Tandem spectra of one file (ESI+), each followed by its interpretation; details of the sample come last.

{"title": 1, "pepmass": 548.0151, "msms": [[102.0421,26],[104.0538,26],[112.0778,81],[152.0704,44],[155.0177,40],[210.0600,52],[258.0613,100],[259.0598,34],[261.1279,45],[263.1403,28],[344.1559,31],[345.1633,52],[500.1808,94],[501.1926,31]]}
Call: By mass alone: 112.0778 C6H10NO+. Eluted at 4.6 min.

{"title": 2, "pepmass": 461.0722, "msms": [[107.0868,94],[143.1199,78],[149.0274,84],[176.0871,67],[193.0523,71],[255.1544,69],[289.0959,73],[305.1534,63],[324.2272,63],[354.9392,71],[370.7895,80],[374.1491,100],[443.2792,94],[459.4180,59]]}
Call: By mass alone: 143.1199 C7H15N2O+, 107.0868 C8H11+. Eluted at 4.2 min.

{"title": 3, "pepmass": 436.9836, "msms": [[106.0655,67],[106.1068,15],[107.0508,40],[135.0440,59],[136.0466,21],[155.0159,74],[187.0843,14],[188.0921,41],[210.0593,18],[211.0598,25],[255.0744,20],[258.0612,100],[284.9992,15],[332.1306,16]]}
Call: Unassigned. Eluted at 4.7 min.

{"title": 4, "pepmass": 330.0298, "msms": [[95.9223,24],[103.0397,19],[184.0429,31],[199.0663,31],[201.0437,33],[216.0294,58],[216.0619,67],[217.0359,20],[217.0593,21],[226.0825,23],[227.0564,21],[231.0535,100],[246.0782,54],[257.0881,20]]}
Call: Candidate ion formulas, none certain: C12H13ClN3O4S+, score 0.11. Eluted at 4.6 min.

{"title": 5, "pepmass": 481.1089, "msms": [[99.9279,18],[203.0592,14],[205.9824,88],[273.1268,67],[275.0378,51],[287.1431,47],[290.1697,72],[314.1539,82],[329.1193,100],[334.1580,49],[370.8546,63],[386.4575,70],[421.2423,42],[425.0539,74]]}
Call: Candidate ion formulas, none certain: C23H22NaO10+, score 0.42. Eluted at 3.5 min.

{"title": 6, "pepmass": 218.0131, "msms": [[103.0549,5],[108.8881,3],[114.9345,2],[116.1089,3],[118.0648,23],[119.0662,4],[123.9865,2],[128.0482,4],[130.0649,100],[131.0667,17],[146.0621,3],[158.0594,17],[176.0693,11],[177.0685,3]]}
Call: Candidate ion formulas, none certain: C9H10Cl2NO+, score 0.22. Eluted at 4.1 min.

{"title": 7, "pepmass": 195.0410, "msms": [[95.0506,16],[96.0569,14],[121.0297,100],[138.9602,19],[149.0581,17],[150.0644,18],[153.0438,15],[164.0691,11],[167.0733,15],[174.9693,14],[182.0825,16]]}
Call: Candidate ion formulas, none certain: C8H7N2O4+, score 0.35. Eluted at 5.5 min.

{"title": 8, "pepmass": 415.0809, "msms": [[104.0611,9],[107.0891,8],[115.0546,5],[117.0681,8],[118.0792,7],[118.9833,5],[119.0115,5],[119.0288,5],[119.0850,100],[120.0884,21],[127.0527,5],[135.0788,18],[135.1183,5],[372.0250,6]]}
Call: [M+H]+ of C14H13ClF6N6; best candidate, uncertain: Vorasidenib, CC(Nc1nc(NC(C)C(F)(F)F)nc(-c2cccc(Cl)n2)n1)C(F)(F)F. This scan alone may not settle the call. Eluted at 5.3 min.
Assigned peaks: 104.0611 C3H7FN3+ | 115.0546 C9H7+ | 118.0792 C4H9FN3+ | 119.0288 C8H4F+ | 119.0850 C9H11+ | 127.0527 C10H7+
Structure candidates for C14H13ClF6N6 [M+H]+, most likely first: Vorasidenib, CC(Nc1nc(NC(C)C(F)(F)F)nc(-c2cccc(Cl)n2)n1)C(F)(F)F: 0.52 | something else: 0.48

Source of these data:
Instrument: maXis
Sample metadata: material: natural product library compound MLS001158477; run type: standard; method: Bruker maXis qTOF, positive ESI, C18 reversed phase LC-MS/MS
Title: NIH Natural Products Library
